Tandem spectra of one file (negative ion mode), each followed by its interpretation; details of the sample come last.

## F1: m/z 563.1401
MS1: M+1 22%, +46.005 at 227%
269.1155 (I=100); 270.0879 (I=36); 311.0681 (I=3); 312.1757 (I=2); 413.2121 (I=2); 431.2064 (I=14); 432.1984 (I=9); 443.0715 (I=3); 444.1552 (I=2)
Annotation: Composition C26H27O14-; not identified further. This scan alone may not settle the call. Much of the strong signal is not assigned to this ion. Eluted at 45.3 min. Energy setting: 35.

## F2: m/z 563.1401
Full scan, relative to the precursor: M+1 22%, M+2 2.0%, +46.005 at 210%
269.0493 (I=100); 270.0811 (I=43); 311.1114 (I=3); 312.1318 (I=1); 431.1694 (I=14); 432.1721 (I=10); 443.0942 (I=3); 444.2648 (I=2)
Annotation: Composition C26H27O14-; not identified further. This scan alone may not settle the call. Eluted at 45.2 min. Energy setting: 35.

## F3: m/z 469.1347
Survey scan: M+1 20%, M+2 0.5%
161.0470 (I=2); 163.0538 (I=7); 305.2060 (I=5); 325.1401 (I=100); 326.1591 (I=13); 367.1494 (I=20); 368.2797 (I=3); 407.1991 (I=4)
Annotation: Composition C21H25O12-; not identified further. This scan alone may not settle the call. Much of the strong signal is not assigned to this ion. Eluted at 45.2 min. Energy setting: 35.

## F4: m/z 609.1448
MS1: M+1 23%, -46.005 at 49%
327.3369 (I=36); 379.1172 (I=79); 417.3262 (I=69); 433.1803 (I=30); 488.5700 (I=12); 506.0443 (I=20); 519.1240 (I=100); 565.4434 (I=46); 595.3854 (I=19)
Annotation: Tentative composition C27H29O16-. This scan alone may not settle the call. Much of the strong signal is not assigned to this ion. Eluted at 45.6 min. Energy setting: 35.

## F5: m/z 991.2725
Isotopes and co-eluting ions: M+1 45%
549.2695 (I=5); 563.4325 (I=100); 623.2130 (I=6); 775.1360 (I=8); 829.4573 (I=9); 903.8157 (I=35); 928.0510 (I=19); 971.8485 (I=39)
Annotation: Tentative composition C45H51O25-. Much of the strong signal is not assigned to this ion. Eluted at 45.6 min. Energy setting: 35.

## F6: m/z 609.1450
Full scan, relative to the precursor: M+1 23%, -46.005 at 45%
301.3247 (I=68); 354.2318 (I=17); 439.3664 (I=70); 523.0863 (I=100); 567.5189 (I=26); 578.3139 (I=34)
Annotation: Tentative composition C27H29O16-. Much of the strong signal is not assigned to this ion. Eluted at 45.7 min. Energy setting: 35.

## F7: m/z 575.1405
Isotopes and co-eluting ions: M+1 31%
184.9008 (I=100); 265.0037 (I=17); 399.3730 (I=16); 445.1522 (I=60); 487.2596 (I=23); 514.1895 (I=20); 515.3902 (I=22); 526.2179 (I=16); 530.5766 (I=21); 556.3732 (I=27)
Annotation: Tentative composition C27H27O14-. Much of the strong signal is not assigned to this ion. Eluted at 45.2 min. Energy setting: 35.

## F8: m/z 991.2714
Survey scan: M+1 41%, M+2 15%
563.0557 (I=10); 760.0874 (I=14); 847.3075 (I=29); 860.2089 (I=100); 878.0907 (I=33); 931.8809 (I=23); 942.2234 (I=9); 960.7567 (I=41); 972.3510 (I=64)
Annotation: Tentative composition C45H51O25-. This scan alone may not settle the call. Much of the strong signal is not assigned to this ion. Eluted at 45.6 min. Energy setting: 35.

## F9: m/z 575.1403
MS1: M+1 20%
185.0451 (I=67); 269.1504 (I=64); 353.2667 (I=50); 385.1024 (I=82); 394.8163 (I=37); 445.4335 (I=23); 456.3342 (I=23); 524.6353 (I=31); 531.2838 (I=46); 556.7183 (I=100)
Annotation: Tentative composition C27H27O14-. This scan alone may not settle the call. Much of the strong signal is not assigned to this ion. Eluted at 45.3 min. Energy setting: 35.

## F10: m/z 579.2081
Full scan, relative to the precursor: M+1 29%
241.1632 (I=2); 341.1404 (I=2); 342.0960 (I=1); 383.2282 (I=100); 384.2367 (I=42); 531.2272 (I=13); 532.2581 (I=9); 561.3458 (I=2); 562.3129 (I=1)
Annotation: Tentative composition C28H35O13-. This scan alone may not settle the call. Much of the strong signal is not assigned to this ion. Eluted at 45.3 min. Energy setting: 35.

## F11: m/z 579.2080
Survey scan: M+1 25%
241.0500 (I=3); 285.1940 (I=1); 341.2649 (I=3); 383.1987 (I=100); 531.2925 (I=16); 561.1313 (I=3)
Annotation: Tentative composition C28H35O13-. This scan alone may not settle the call. Eluted at 45.2 min. Energy setting: 35.

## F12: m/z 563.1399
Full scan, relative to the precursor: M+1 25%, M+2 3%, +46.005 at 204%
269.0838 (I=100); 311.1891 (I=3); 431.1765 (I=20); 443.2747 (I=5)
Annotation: Tentative composition C26H27O14-. This ion alone may not settle the call. Eluted at 45.6 min. Energy setting: 35.

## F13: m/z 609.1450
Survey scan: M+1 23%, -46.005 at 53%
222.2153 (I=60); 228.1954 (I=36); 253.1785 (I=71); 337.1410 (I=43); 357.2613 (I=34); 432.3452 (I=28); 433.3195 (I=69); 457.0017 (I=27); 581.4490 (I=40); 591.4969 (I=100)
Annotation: Tentative composition C27H29O16-. This ion alone may not settle the call. Much of the strong signal is not assigned to this ion. Eluted at 45.7 min. Energy setting: 35.

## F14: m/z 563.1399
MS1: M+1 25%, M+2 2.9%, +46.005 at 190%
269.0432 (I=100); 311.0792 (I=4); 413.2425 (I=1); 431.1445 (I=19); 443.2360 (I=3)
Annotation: Tentative composition C26H27O14-. This ion alone may not settle the call. Eluted at 45.7 min. Energy setting: 35.

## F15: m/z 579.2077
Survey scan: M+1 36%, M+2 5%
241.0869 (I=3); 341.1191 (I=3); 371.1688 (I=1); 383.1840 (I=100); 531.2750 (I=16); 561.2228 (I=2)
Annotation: Tentative composition C28H35O13-. This scan alone may not settle the call. Eluted at 45.2 min. Energy setting: 35.

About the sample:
Listed for the study as a whole: Petroselinum crispum, blank sample
Acquired on: LTQ-FT (Thermo Fisher Scientific)
Sample metadata: tissue: root; organism: Petroselinum crispum; cultivar: Paramount
Title: LC-MS analysis of parsley
